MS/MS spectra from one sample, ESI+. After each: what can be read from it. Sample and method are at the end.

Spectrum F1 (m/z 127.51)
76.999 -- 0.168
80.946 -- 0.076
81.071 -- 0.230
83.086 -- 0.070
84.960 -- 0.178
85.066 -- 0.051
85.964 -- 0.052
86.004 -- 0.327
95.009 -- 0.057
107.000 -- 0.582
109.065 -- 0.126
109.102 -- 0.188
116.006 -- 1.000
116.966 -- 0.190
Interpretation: Unassigned. Eluted at 1.7 min.

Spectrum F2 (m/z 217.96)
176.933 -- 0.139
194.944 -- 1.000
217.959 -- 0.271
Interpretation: Reads as inorganic or metal-containing ion. Estimated probability 0.80. Eluted at 1.8 min.

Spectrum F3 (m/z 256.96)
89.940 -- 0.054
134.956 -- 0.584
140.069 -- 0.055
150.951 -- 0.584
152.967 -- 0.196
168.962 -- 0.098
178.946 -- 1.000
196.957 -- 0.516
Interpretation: Reads as inorganic or metal-containing ion. Estimated probability 0.80. Eluted at 1.7 min.

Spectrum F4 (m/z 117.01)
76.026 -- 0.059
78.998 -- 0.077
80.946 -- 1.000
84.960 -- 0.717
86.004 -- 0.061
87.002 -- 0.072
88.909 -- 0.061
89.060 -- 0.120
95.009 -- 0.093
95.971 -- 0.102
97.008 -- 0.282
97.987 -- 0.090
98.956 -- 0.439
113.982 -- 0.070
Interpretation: Reads as inorganic or metal-containing ion. Estimated probability 0.80. Eluted at 1.7 min.

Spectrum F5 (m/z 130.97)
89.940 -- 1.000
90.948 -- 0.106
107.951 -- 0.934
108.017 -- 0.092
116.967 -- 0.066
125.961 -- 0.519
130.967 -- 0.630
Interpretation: Reads as inorganic or metal-containing ion. Estimated probability 0.80. Eluted at 1.7 min.

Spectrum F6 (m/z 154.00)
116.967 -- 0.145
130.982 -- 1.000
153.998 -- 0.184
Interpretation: Reads as inorganic or metal-containing ion. Estimated probability 0.80. Eluted at 1.8 min.

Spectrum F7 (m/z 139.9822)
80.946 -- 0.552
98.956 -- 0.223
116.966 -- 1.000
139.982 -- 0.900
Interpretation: Reads as inorganic or metal-containing ion. Estimated probability 0.80. Eluted at 1.7 min.

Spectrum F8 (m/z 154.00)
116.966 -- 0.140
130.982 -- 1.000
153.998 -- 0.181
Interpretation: Reads as inorganic or metal-containing ion. Estimated probability 0.80. Eluted at 1.7 min.

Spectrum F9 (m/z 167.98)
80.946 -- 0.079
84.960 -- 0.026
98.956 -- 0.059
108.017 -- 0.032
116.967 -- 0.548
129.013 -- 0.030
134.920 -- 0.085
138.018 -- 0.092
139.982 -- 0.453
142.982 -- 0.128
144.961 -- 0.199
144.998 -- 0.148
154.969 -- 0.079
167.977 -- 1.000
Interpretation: Reads as inorganic or metal-containing ion. Estimated probability 0.80. Eluted at 1.8 min.

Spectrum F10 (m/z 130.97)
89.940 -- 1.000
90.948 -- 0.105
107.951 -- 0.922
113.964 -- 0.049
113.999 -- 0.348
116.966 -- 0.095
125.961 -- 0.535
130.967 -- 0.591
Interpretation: Reads as inorganic or metal-containing ion. Estimated probability 0.80. Eluted at 1.8 min.

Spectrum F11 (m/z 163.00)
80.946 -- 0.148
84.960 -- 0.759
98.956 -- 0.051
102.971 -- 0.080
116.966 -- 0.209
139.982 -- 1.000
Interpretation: Reads as inorganic or metal-containing ion. Estimated probability 0.80. Eluted at 1.7 min.

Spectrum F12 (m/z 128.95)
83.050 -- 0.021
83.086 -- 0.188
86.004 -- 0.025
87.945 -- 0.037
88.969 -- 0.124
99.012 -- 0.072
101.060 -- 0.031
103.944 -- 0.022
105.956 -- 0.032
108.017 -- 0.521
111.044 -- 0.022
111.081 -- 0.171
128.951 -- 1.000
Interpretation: Unknown. Eluted at 1.8 min.

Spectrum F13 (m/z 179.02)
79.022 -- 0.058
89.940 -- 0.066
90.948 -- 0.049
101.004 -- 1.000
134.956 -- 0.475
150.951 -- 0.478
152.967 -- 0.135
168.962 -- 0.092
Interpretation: Reads as inorganic or metal-containing ion. Estimated probability 0.80. Eluted at 1.7 min.

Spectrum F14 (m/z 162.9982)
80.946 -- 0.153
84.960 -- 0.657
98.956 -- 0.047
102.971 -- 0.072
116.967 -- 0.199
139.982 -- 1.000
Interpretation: Reads as inorganic or metal-containing ion. Estimated probability 0.80. Eluted at 1.8 min.

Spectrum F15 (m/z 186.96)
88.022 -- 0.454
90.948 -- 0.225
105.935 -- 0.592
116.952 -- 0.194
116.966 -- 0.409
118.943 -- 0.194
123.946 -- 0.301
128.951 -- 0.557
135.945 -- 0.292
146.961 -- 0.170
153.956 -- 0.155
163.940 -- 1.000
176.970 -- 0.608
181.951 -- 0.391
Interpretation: Reads as inorganic or metal-containing ion. Estimated probability 0.80. Eluted at 1.8 min.

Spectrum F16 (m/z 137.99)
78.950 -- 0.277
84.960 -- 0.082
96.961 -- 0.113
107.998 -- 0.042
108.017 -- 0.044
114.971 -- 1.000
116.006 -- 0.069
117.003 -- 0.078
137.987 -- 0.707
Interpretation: Reads as inorganic or metal-containing ion. Estimated probability 0.80. Eluted at 1.8 min.

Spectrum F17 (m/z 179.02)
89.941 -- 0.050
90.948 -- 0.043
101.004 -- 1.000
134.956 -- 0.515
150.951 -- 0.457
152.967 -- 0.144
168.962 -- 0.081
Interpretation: Reads as inorganic or metal-containing ion. Estimated probability 0.80. Eluted at 1.8 min.

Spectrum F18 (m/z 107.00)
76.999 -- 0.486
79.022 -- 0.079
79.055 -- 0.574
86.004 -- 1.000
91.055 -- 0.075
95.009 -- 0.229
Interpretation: No confident match or formula. Eluted at 1.8 min.

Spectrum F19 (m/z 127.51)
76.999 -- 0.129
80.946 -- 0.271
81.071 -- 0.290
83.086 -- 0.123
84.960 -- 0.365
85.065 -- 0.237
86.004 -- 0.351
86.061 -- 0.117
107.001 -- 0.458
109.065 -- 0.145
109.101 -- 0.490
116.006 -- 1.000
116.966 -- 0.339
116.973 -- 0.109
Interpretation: No annotation. Eluted at 1.8 min.

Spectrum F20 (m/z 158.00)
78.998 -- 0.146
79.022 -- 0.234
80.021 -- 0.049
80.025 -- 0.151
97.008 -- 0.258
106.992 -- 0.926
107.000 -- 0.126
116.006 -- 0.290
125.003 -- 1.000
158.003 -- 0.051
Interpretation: Unknown. Eluted at 1.8 min.

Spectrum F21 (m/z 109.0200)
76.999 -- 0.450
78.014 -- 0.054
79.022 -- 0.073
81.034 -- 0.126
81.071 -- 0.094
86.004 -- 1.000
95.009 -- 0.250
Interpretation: No annotation. Eluted at 1.7 min.

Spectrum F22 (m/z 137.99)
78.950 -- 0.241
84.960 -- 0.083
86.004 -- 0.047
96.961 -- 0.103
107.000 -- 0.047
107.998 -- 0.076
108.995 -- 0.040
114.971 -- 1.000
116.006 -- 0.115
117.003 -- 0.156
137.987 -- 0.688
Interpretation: Reads as inorganic or metal-containing ion. A better scan would help confirm this. Estimated probability 0.78. Eluted at 1.7 min.

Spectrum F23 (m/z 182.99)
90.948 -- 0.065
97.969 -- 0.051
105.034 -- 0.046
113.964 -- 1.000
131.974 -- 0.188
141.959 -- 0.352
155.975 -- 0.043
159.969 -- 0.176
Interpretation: Reads as inorganic or metal-containing ion. Estimated probability 0.80. Eluted at 1.8 min.

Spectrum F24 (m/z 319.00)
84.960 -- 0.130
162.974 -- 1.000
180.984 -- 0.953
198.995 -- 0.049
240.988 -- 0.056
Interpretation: Reads as inorganic or metal-containing ion. Estimated probability 0.80. Eluted at 1.8 min.

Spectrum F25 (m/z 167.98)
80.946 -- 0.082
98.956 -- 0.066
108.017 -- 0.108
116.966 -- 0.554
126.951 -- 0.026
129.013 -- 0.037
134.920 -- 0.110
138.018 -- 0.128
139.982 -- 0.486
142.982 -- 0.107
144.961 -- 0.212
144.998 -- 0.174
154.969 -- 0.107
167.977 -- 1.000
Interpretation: Reads as inorganic or metal-containing ion. Estimated probability 0.80. Eluted at 1.7 min.

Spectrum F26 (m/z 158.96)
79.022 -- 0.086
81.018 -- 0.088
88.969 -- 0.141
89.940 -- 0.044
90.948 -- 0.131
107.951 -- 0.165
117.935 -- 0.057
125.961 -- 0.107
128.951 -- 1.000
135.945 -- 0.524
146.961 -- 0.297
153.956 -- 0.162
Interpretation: Reads as inorganic or metal-containing ion. Estimated probability 0.80. Eluted at 1.8 min.

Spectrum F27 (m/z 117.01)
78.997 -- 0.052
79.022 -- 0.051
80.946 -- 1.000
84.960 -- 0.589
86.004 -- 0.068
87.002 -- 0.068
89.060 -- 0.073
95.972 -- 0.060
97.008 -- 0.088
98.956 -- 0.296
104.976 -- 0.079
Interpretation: Reads as inorganic or metal-containing ion. Estimated probability 0.80. Eluted at 1.8 min.

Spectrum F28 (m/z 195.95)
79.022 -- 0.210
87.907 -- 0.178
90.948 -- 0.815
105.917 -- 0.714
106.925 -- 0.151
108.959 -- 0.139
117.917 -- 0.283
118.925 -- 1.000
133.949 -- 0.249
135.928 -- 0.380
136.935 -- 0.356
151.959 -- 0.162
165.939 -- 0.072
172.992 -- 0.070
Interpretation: Reads as inorganic or metal-containing ion. Estimated probability 0.80. Eluted at 1.7 min.

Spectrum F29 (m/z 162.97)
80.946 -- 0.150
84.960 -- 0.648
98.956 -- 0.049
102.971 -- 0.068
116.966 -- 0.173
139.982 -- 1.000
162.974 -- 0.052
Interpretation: Reads as inorganic or metal-containing ion. Estimated probability 0.80. Eluted at 1.8 min.

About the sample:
Instrument: Q Exactive
Material: mixture of 137 standard compounds
Method: Q Exactive
Run type: standard
Dose: 1 uM
Study: 137 Standarts QE No Background
Accession: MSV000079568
